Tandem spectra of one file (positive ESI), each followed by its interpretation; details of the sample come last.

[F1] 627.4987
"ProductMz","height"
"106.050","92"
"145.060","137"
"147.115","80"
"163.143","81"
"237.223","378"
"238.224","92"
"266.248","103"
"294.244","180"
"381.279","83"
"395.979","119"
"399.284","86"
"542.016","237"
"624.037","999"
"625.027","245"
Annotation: By mass alone: 163.143 C7H19N2O2+, 145.060 C5H9N2O3+. No confident formula. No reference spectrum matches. RT = 13.4 min

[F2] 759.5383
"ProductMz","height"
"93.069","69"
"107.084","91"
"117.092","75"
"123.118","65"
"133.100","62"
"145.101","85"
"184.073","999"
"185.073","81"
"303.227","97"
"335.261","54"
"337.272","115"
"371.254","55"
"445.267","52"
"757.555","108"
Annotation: By mass alone: 145.101 C11H13+, 133.100 C10H13+, 107.084 C8H11+, 93.069 C7H9+. No confident formula. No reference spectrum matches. RT = 13.5 min

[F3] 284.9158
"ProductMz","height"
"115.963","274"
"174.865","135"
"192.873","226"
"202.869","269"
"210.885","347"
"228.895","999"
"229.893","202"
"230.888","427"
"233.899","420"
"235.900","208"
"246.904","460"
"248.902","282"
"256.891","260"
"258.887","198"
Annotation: Likely inorganic or metal-containing ion. RT = 14.7 min

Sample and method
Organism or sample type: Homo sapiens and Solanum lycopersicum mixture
Instrument: maXis
Serum percent: 40
Material: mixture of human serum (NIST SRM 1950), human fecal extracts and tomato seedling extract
Extract: 70/30 methanol/water, SPE Oasis HLB
Title: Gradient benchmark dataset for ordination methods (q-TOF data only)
